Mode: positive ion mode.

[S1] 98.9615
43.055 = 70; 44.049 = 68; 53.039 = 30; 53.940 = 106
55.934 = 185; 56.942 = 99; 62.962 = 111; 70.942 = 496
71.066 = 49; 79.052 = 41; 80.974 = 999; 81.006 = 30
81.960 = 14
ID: Reads as inorganic or metal-containing ion.

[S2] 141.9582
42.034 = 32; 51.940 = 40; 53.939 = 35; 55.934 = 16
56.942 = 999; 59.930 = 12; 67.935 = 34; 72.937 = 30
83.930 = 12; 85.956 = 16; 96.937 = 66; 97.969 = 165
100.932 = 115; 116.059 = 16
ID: Reads as inorganic or metal-containing ion.

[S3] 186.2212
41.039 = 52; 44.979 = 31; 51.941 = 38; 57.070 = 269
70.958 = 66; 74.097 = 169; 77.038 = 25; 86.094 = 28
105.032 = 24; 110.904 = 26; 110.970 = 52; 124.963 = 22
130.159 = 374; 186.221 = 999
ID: Best ion formula, uncertain: C12H28N+. This spectrum alone may not be enough to confirm it.
Annotated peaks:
  186.221: C12H28N+ (precursor)
  130.159: C8H20N+ (C4H8 lost)
  74.097: C4H12N+
  57.070: C4H9+
  41.039: C3H5+

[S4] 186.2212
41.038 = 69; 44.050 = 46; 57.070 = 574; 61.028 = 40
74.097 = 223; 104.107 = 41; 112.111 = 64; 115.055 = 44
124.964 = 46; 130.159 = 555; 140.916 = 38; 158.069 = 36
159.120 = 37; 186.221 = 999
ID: Best ion formula, uncertain: C12H28N+. This spectrum alone may not be enough to confirm it.
Annotated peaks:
  186.221: C12H28N+ (precursor)
  130.159: C8H20N+ (C4H8 lost)
  74.097: C4H12N+
  57.070: C4H9+
  44.050: C2H6N+
  41.038: C3H5+

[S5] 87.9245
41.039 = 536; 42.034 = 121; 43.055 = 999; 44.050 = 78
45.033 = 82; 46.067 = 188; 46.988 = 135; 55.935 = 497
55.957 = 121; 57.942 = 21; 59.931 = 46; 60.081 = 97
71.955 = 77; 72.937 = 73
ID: No formula scored well. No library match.

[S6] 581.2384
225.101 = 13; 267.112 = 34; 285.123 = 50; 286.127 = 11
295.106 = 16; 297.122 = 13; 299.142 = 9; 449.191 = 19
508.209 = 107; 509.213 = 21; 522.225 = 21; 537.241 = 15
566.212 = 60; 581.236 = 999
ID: Best ion formula, uncertain: C33H33N4O6+. This spectrum alone may not be enough to confirm it.
Annotated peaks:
  581.236: C33H33N4O6+ (precursor)
  566.212: C32H30N4O6+•
  299.142: C22H19O+
  297.122: C17H17N2O3+
  295.106: C17H15N2O3+
  285.123: C16H17N2O3+
  267.112: C16H15N2O2+
  225.101: C14H13N2O+

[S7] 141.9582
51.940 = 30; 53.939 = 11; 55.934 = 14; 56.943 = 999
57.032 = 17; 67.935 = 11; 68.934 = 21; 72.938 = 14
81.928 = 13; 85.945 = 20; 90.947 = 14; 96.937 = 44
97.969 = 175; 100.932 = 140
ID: Reads as inorganic or metal-containing ion.

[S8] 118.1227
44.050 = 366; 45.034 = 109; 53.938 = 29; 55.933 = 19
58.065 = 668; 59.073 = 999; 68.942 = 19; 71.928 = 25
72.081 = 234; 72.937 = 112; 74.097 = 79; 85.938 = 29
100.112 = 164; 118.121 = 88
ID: Likely N,N-Diethylethanolamine, CCN(CC)CCO (C6H15NO, [M+H]+). Class: Organonitrogen compounds.
Annotated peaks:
  118.121: C6H16NO+ (precursor)
  100.112: C6H14N+ (H2O lost)
  74.097: C4H12N+ (C2H4O lost)
  72.081: C4H10N+ (C2H6O lost)
  58.065: C3H8N+ (C3H8O lost)
  45.034: C2H5O+ (C4H11N lost)
  44.050: C2H6N+ (C4H10O lost)
Possible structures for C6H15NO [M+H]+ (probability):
  79% N,N-Diethylethanolamine, CCN(CC)CCO
  21% not listed

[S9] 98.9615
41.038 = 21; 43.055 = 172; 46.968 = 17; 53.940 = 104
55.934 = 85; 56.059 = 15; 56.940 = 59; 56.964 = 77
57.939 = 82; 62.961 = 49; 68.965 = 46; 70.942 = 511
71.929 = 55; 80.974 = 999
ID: Reads as inorganic or metal-containing ion.

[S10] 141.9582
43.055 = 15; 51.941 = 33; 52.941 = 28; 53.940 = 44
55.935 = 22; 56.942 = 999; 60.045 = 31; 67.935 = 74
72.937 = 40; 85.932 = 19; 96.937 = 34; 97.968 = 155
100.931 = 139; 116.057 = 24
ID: Reads as inorganic or metal-containing ion.

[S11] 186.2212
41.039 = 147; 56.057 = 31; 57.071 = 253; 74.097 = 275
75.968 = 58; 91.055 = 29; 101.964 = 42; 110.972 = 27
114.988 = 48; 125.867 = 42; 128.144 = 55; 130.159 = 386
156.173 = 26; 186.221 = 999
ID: Best ion formula, uncertain: C12H28N+. This spectrum alone may not be enough to confirm it.
Annotated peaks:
  186.221: C12H28N+ (precursor)
  130.159: C8H20N+ (C4H8 lost)
  128.144: C8H18N+ (C4H10 lost)
  74.097: C4H12N+
  57.071: C4H9+
  41.039: C3H5+

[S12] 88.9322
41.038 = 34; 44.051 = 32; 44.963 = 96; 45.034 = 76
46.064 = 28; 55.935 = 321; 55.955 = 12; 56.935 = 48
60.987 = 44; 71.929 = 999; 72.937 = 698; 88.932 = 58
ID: Reads as inorganic or metal-containing ion.

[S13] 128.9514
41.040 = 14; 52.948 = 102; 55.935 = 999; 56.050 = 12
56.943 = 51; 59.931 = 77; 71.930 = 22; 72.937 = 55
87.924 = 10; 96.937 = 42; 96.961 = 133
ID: Reads as inorganic or metal-containing ion.

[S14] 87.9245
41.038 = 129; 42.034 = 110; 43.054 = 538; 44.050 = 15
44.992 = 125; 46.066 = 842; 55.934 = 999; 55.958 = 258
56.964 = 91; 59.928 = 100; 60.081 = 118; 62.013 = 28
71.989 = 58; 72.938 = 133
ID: No formula scored well. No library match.

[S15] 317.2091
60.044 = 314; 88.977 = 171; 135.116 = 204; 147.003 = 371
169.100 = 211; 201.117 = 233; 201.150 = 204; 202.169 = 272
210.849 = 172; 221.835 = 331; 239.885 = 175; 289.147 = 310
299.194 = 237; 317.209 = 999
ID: By mass alone: 135.116 C10H15+, 60.044 C2H6NO+. No formula scored well. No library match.

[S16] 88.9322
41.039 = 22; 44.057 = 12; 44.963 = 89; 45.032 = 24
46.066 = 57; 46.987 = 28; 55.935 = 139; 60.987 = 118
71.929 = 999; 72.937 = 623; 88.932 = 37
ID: Reads as inorganic or metal-containing ion.

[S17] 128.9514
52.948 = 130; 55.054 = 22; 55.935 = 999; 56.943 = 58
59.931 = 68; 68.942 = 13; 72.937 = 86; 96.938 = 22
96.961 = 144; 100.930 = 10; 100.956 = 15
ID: Reads as inorganic or metal-containing ion.

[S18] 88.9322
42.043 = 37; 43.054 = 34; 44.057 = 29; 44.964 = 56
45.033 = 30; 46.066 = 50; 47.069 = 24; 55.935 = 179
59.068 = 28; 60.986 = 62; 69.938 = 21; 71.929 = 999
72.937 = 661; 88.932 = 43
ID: Reads as inorganic or metal-containing ion.

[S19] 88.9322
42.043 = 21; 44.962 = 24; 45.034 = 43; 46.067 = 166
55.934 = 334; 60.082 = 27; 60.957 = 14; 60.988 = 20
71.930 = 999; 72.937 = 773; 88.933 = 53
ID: Reads as inorganic or metal-containing ion.

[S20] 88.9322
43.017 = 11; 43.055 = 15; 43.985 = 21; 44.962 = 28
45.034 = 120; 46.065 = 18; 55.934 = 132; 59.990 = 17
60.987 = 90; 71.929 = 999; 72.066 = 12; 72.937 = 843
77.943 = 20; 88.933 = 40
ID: Reads as inorganic or metal-containing ion.

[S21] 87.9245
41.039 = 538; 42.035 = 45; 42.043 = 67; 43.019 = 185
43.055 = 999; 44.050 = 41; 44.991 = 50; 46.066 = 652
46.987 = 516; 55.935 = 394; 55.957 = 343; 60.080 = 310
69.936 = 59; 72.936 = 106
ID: No formula scored well. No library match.

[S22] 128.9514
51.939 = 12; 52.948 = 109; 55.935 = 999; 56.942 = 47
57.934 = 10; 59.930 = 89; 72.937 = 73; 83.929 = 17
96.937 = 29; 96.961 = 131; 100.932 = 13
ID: Reads as inorganic or metal-containing ion.

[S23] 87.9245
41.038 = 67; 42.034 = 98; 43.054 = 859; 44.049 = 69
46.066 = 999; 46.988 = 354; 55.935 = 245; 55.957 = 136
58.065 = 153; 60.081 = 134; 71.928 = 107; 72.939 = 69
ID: No formula scored well. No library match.

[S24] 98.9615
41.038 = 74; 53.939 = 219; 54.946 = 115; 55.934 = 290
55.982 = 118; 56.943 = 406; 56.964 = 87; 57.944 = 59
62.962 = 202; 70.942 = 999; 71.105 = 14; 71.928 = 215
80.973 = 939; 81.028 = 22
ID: Reads as inorganic or metal-containing ion.

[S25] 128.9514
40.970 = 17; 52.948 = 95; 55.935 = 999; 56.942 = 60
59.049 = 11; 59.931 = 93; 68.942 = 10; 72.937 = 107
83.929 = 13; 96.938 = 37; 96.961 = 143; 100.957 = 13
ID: Reads as inorganic or metal-containing ion.

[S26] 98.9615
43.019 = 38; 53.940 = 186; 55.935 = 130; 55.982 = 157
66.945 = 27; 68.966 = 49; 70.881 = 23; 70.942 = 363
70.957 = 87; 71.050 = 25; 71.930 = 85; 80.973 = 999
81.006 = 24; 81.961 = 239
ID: Reads as inorganic or metal-containing ion.

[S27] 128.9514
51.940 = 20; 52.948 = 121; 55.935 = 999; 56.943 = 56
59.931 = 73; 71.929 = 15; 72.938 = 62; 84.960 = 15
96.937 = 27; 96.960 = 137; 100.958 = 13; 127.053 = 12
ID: Reads as inorganic or metal-containing ion.

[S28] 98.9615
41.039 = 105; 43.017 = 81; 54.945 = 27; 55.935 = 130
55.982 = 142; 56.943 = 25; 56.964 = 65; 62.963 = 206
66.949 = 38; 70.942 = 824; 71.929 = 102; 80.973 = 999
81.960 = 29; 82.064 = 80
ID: Reads as inorganic or metal-containing ion.

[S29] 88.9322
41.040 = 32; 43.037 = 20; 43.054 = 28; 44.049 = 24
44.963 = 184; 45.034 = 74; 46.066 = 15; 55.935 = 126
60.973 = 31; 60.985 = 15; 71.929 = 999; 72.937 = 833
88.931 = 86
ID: Reads as inorganic or metal-containing ion.

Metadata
Source: Homo sapiens
Mass spectrometer: 6545 Q-TOF LC/MS
Project: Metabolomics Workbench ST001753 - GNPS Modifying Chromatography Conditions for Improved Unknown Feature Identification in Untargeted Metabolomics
